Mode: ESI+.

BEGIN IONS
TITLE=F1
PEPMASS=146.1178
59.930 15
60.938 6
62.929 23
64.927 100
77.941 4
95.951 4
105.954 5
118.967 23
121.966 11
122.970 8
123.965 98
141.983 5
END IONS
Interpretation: Tentative composition C7H16NO2+. Much of the strong signal is not assigned to this ion. The spectrum may be mixed. Retention 2.8 min. Collision energy 57.

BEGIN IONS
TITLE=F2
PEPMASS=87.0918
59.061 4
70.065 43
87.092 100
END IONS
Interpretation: Likely formula C4H10N2 ([M+H]+, ion C4H11N2+). Retention 2.9 min. Collision energy 57.
Peaks: 87.092 = C4H11N2+ (precursor); 70.065 = C4H8N+ (NH3 lost); 59.061 = C2H7N2+ (C2H4 lost)

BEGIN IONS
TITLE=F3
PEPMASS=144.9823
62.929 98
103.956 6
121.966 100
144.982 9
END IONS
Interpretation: Likely inorganic or metal-containing ion. Retention 2.9 min. Collision energy 57.

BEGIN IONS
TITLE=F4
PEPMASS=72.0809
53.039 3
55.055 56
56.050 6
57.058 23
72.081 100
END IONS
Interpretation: Likely formula C4H9N ([M+H]+, ion C4H10N+). Retention 2.8 min. Collision energy 57.
Candidates, with the chance of each: Pyrrolidine, C1CCNC1 as [M+H]+, p=24%; 1-amino-2-methylpropan-2-ol, CC(C)(O)CN as [M+H-H2O]+, p=5%; something else, p=71%
Peaks: 72.081 = C4H10N+ (precursor); 56.050 = C3H6N+ (CH4 lost); 55.055 = C4H7+ (NH3 lost)

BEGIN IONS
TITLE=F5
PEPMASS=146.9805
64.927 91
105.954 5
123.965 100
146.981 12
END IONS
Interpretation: Likely inorganic or metal-containing ion. Retention 2.9 min. Collision energy 57.

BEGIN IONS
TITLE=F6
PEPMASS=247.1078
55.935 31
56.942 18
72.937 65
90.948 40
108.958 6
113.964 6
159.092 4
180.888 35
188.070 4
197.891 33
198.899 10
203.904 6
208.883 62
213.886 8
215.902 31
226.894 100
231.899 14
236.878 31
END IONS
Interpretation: Likely inorganic or metal-containing ion. The spectrum may be mixed. Retention 2.6 min. Collision energy 57.

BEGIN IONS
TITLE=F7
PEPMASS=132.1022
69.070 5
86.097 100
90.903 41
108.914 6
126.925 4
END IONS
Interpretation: Tentatively Leucine, CC(C)CC(N)C(=O)O or a related isomer (C6H13NO2, [M+H]+). Class: Carboxylic acids and derivatives. Retention 2.6 min. Collision energy 57.
Candidates for C6H13NO2 [M+H]+, with the chance of each: Leucine, CC(C)CC(N)C(=O)O, p=55%; Isoleucine, CCC(C)C(N)C(=O)O, p=10%; something else, p=35%
Peaks: 86.097 = C5H12N+ (CH2O2 lost); 69.070 = C5H9+ (CH5NO2 lost)

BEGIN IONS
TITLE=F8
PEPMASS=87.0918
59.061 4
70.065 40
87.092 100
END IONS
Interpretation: [M+H]+ of C4H10N2; best candidate, uncertain: Piperazine, C1CNCCN1. Retention 2.8 min. Collision energy 57.
Candidates for C4H10N2 [M+H]+, with the chance of each: Piperazine, C1CNCCN1, p=69%; pyrrolidin-3-amine, NC1CCNC1, p=4%; something else, p=27%
Peaks: 87.092 = C4H11N2+ (precursor); 70.065 = C4H8N+ (NH3 lost); 59.061 = C2H7N2+ (C2H4 lost)

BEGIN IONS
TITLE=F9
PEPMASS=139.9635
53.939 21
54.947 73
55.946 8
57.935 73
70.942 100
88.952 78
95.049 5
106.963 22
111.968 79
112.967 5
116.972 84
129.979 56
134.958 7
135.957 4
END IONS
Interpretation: Likely inorganic or metal-containing ion. Retention 2.8 min. Collision energy 57.

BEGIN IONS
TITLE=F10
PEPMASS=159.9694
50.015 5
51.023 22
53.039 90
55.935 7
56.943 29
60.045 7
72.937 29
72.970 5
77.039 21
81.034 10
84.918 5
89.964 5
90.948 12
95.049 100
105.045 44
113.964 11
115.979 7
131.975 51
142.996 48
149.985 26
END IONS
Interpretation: Mass differences fit CO to 131.975, CH2O2 to 113.964. Retention 2.8 min. Collision energy 57.

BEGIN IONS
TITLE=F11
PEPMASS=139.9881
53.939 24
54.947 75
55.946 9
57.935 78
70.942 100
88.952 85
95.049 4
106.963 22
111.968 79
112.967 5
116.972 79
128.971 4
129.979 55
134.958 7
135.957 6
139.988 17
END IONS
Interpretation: Likely inorganic or metal-containing ion. The spectrum may be mixed. Retention 2.8 min. Collision energy 57.

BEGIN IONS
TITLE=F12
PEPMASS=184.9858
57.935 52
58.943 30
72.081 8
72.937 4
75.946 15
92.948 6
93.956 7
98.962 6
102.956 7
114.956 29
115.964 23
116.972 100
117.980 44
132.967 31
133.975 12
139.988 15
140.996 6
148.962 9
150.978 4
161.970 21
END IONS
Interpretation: Likely inorganic or metal-containing ion. Retention 2.7 min. Collision energy 57.

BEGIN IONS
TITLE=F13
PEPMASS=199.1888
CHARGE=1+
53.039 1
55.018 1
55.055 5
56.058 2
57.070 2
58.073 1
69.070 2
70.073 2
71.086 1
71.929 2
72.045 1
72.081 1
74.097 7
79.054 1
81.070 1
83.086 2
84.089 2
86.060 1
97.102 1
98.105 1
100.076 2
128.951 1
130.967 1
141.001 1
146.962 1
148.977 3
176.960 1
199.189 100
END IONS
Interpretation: By mass alone: 74.097 C4H12N+. Retention 2.8 min. Collision energy 57.

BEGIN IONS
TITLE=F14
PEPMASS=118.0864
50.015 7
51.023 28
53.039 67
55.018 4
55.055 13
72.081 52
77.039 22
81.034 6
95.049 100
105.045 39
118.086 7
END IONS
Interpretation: The ion is C5H12NO2+. The spectrum may be mixed. Retention 2.8 min. Collision energy 57.

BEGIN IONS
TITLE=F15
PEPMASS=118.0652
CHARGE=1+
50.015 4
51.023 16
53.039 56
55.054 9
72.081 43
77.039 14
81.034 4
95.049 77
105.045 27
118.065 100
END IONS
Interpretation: The ion is C8H8N+. Retention 2.8 min. Collision energy 57.

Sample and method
Organism listed for the study: Eggerthella lenta
MS platform: Thermo Q Exactive HF hybrid Orbitrap
Sample: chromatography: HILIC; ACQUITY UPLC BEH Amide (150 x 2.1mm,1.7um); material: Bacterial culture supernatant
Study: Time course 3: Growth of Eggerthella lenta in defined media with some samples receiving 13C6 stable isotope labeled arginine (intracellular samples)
